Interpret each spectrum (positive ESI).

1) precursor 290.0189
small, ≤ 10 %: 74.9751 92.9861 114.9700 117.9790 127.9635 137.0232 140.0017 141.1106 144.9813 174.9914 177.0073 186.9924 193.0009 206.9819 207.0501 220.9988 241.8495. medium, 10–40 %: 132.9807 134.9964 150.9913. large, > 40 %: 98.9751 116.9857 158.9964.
Probably not a sample metabolite as such: calcium adduct ion, CaC8H12NO8+. Confidence 0.80. RT 3.1 min.

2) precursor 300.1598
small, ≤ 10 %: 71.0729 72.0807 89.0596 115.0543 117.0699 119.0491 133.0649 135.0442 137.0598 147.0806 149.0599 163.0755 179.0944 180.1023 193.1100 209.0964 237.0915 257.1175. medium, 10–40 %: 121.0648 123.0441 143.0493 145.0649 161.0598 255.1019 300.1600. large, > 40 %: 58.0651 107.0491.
Tentatively C[N+]1(C)CCc2cc(O)c(O)cc2C1Cc1ccc(O)cc1 (C18H22NO3, [M]+). Confidence 0.57. RT 3.2 min.
Possible structures for C18H22NO3 [M]+ (probability): C[N+]1(C)CCc2cc(O)c(O)cc2C1Cc1ccc(O)cc1: 0.57; none of these: 0.43
Peak assignments: 58.0651 C3H8N+; 107.0491 C7H7O+; 115.0543 C9H7+; 121.0648 C8H9O+; 123.0441 C7H7O2+; 143.0493 C10H7O+; 145.0649 C10H9O+; 161.0598 C10H9O2+; 255.1019 C16H15O3+ loss of C2H7N; 300.1600 C18H22NO3+ (precursor)

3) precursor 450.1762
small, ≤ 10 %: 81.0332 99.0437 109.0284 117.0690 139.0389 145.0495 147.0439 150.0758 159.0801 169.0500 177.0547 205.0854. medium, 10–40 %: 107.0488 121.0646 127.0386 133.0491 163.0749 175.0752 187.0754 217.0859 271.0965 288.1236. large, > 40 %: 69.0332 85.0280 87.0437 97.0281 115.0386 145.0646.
Best ion formula, uncertain: C22H28NO9+. Confidence 0.50. RT 3.2 min.
Peak assignments: 69.0332 C4H5O+; 81.0332 C5H5O+; 85.0280 C4H5O2+; 87.0437 C4H7O2+; 97.0281 C5H5O2+; 107.0488 C7H7O+; 115.0386 C5H7O3+; 117.0690 C9H9+; 121.0646 C8H9O+; 127.0386 C6H7O3+; 133.0491 C5H9O4+; 139.0389 C7H7O3+; 145.0495 C6H9O4+; 145.0646 C10H9O+; 147.0439 C9H7O2+; 150.0758 C5H12NO4+; 163.0749 C10H11O2+; 175.0752 C11H11O2+; 177.0547 C10H9O3+; 187.0754 C12H11O2+; 205.0854 C12H13O3+; 217.0859 C13H13O3+; 271.0965 C16H15O4+

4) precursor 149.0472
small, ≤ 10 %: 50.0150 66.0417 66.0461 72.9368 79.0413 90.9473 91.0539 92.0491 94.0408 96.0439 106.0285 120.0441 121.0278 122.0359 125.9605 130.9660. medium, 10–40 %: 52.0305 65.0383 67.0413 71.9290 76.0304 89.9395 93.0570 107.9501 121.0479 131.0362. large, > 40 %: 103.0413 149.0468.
Losses from the precursor: H2O to 131.0362, CH2O2 to 103.0413. Small ions: 92.0491 C6H6N+. RT 3.2 min.

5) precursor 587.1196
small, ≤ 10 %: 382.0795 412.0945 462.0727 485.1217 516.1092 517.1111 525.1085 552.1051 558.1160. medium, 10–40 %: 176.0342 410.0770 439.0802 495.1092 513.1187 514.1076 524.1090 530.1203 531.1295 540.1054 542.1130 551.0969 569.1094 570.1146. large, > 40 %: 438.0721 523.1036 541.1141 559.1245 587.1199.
Candidate ion formulas, none certain: C19H27N2O19+ 0.62. If right, neutral C19H26N2O19, [M+H]+. Under C19H27N2O19+: fragments: 569.1094 C19H25N2O18+, 559.1245 C18H27N2O18+, 551.0969 C19H23N2O17+, 541.1141 C18H25N2O17+, 531.1295 C17H27N2O17+, 523.1036 C18H23N2O16+, 513.1187 C17H25N2O16+, 495.1092 C17H23N2O15+, 462.0727 C13H20NO17+, 438.0721 C11H20NO17+, 410.0770 C10H20NO16+, 176.0342 C9H6NO3+. Losses from the precursor: 2 H2O to 551.0969, C2H2O3 to 513.1187. RT 3.2 min.

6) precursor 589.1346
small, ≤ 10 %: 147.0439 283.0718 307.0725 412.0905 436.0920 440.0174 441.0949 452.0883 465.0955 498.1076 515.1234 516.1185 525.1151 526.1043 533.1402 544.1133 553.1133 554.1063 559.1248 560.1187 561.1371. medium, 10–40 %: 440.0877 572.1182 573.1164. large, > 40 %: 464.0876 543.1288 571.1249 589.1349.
Likely formula C32H20N4O8 ([M+H]+, ion C32H21N4O8+). Confidence 0.70. RT 3.2 min.
Peak assignments: 440.0877 C24H14N3O6+; 441.0949 C26H17O7+; 464.0876 C26H14N3O6+; 543.1288 C31H19N4O6+ loss of CH2O2; 544.1133 C31H18N3O7+ loss of CH3NO; 559.1248 C31H19N4O7+ loss of CH2O; 561.1371 C31H21N4O7+ loss of CO; 571.1249 C32H19N4O7+ loss of H2O; 573.1164 C32H19N3O8+•; 589.1349 C32H21N4O8+ (precursor)

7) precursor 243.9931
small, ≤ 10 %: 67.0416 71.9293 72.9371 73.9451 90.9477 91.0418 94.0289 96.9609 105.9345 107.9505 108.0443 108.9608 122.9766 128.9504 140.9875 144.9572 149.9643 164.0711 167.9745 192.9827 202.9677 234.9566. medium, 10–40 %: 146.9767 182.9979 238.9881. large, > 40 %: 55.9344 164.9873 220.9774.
Reads as inorganic or metal-containing ion. Confidence 0.80. RT 3.2 min.

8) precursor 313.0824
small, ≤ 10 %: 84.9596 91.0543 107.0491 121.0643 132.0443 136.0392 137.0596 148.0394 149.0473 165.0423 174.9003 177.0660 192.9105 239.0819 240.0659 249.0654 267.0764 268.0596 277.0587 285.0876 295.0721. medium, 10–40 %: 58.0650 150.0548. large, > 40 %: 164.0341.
Likely formula C16H12N2O5 ([M+H]+, ion C16H13N2O5+). Confidence 0.82. RT 3.2 min.
Peak assignments: 132.0443 C8H6NO+; 137.0596 C8H9O2+; 148.0394 C8H6NO2+; 150.0548 C8H8NO2+; 164.0341 C8H6NO3+; 177.0660 C9H9N2O2+; 267.0764 C15H11N2O3+ loss of CH2O2

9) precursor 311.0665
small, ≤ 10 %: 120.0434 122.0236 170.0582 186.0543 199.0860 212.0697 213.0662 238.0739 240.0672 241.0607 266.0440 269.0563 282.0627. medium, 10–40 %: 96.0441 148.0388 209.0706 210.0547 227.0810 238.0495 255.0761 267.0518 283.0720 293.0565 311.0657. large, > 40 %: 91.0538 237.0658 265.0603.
Ion formula C16H11N2O5+; adduct and structure open. Confidence 1.00. RT 3.2 min.
Peak assignments: 120.0434 C7H6NO+; 122.0236 C6H4NO2+; 148.0388 C8H6NO2+; 186.0543 C11H8NO2+; 209.0706 C13H9N2O+; 210.0547 C13H8NO2+; 212.0697 C13H10NO2+ loss of C3HNO3; 213.0662 C12H9N2O2+ loss of C4H2O3; 227.0810 C13H11N2O2+ loss of C3O3; 237.0658 C14H9N2O2+ loss of C2H2O3; 238.0495 C14H8NO3+ loss of C2H3NO2; 241.0607 C13H9N2O3+ loss of C3H2O2; 255.0761 C14H11N2O3+ loss of C2O2; 265.0603 C15H9N2O3+ loss of CH2O2; 266.0440 C15H8NO4+ loss of CH3NO; 267.0518 C15H9NO4+•; 311.0657 C16H11N2O5+ (precursor)

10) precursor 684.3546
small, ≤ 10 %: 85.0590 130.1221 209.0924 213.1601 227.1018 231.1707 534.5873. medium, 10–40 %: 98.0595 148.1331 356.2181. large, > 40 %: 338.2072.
Small ions: 148.1331 C7H18NO2+, 130.1221 C7H16NO+, 98.0595 C5H8NO+. RT 3.3 min.

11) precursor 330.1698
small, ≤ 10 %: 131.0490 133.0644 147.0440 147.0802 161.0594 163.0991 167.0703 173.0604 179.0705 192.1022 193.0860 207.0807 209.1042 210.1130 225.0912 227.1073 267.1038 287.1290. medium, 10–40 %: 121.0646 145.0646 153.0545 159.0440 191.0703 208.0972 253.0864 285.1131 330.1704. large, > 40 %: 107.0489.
Likely formula C19H24NO4 ([M]+, ion C19H24NO4+). Likely class: Isoquinolines and derivatives. Confidence 0.85. RT 3.3 min.
Peak assignments: 107.0489 C7H7O+; 121.0646 C8H9O+; 131.0490 C9H7O+; 145.0646 C10H9O+; 147.0440 C9H7O2+; 153.0545 C8H9O3+; 159.0440 C10H7O2+; 167.0703 C9H11O3+; 179.0705 C10H11O3+; 191.0703 C11H11O3+; 193.0860 C11H13O3+; 208.0972 C11H14NO3+; 225.0912 C15H13O2+; 330.1704 C19H24NO4+ (precursor)

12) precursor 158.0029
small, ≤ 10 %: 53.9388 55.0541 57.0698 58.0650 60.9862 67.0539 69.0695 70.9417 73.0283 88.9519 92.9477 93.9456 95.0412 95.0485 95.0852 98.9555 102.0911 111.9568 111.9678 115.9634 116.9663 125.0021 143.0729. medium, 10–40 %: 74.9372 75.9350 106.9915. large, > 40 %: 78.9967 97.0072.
No annotation. RT 3.3 min.

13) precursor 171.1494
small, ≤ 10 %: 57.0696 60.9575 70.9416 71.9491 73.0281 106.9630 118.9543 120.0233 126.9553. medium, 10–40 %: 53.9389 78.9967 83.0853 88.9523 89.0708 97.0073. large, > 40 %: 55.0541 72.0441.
Likely formula C9H18N2O ([M+H]+, ion C9H19N2O+). A better scan would help confirm this. Confidence 0.84. RT 3.3 min.
Possible structures for C9H18N2O [M+H]+ (probability): 3-Cyclohexyl-1,1-dimethylurea, CN(C)C(=O)NC1CCCCC1: 0.36; none of these: 0.64
Peak assignments: 55.0541 C4H7+; 72.0441 C3H6NO+ loss of C6H13N; 83.0853 C6H11+ loss of C3H8N2O; 89.0708 C3H9N2O+ loss of C6H10

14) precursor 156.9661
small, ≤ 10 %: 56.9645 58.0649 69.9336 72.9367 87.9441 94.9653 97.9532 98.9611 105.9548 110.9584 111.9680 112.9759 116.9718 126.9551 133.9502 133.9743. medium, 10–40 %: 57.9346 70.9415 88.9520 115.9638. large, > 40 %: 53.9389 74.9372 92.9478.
Reads as inorganic or metal-containing ion. Confidence 0.80. RT 3.3 min.

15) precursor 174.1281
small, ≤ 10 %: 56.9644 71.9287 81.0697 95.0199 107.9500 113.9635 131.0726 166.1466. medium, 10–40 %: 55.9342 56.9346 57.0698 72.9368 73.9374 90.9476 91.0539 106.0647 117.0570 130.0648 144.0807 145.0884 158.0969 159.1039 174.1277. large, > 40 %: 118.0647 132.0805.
Likely formula C12H15N ([M+H]+, ion C12H16N+). Confidence 0.80. RT 3.3 min.
Possible structures for C12H15N [M+H]+ (probability): 2,2,4-Trimethyl-1,2-dihydroquinoline, CC1=CC(C)(C)Nc2ccccc21: 0.46; 2,2,3-trimethyl-1H-quinoline, CC1=Cc2ccccc2NC1(C)C: 0.06; none of these: 0.48
Peak assignments: 57.0698 C4H9+; 81.0697 C6H9+ loss of C6H7N; 91.0539 C7H7+ loss of C5H9N; 106.0647 C7H8N+ loss of C5H8; 117.0570 C8H7N+•; 118.0647 C8H8N+ loss of C4H8; 130.0648 C9H8N+ loss of C3H8; 132.0805 C9H10N+ loss of C3H6; 144.0807 C10H10N+ loss of C2H6; 145.0884 C10H11N+•; 158.0969 C11H12N+ loss of CH4; 159.1039 C11H13N+•; 174.1277 C12H16N+ (precursor)

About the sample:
Organism: Piper fimbriulatum
Study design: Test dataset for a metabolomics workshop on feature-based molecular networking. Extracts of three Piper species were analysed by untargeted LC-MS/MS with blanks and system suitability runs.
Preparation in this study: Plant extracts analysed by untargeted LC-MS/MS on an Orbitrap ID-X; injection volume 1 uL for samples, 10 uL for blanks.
Method: Orbitrap ID-X, LC-MS/MS
Study: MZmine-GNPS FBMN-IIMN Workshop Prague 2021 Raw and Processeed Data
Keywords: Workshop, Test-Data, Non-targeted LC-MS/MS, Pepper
